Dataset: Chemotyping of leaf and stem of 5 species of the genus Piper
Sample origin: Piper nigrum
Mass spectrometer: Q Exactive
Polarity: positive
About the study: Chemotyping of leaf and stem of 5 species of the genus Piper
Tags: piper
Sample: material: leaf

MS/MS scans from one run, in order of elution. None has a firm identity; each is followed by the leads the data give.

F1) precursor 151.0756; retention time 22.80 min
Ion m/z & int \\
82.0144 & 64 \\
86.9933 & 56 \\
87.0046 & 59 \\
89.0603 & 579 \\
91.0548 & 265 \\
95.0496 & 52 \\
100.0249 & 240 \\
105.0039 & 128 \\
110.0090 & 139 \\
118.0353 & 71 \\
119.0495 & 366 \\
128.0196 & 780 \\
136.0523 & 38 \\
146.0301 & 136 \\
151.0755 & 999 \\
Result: Composition C9H11O2+; not identified further. May be an in-source fragment.

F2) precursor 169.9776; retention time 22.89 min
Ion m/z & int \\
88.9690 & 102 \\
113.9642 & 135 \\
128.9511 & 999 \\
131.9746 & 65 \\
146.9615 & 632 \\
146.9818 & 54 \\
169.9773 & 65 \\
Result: Reads as inorganic or metal-containing ion. Confidence 0.80.

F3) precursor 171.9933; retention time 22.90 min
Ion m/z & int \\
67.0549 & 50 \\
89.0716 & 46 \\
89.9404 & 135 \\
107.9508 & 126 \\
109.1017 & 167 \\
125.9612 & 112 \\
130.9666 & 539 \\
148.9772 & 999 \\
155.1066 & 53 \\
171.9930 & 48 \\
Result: Reads as inorganic or metal-containing ion. Confidence 0.80.

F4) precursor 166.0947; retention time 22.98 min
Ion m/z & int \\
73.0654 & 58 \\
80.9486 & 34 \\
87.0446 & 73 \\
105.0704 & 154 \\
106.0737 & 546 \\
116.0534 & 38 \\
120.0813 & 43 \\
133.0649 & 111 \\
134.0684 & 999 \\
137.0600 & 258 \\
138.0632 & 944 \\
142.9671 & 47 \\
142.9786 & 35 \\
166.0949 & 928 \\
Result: Composition C10H13O2+; not identified further. What was isolated is the M+1 isotope of that ion.

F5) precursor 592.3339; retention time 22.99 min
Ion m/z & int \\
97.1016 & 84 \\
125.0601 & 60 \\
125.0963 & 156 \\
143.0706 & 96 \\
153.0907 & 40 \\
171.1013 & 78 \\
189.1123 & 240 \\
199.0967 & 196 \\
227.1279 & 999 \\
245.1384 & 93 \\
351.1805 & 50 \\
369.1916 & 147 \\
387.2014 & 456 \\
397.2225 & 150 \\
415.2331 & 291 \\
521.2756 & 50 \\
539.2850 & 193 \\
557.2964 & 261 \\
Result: Tentative composition C28H50NO12+.

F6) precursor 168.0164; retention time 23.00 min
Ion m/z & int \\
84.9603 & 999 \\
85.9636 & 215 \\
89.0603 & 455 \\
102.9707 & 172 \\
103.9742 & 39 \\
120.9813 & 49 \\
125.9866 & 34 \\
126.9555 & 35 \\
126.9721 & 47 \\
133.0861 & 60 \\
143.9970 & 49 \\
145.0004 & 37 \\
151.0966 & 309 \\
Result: Reads as inorganic or metal-containing ion. Confidence 0.80.

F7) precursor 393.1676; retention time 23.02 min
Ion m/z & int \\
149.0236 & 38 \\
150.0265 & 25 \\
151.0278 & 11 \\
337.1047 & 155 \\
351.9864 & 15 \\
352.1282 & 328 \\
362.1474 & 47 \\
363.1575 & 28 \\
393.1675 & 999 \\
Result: C22H26NaO5+; most likely C22H26O5 as [M+Na]+. No structure assigned. Confidence 0.82.
Structure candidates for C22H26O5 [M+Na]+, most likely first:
- Calanolide A, CCCc1cc(=O)oc2c3c(c4c(c12)OC(C)(C)C=C4)OC(C)C(C)C3O: 22%
- C=CCC1(OC)C=C2C(=CC1=O)OC(Cc1ccc(OC)c(OC)c1)C2C: 11%
- CCCc1cc(=O)oc2c3c(c4c(c12)OC(C)(C)C=C4)OC(C)(C)CC3O: 4%
- other: 63%

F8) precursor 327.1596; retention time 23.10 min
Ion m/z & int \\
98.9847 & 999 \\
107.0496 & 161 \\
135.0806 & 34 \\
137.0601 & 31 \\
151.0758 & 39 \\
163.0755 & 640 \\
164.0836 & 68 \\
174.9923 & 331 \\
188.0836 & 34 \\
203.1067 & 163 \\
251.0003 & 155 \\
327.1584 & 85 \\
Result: Composition C20H23O4+; not identified further. Much of the strong signal is not assigned to this ion.
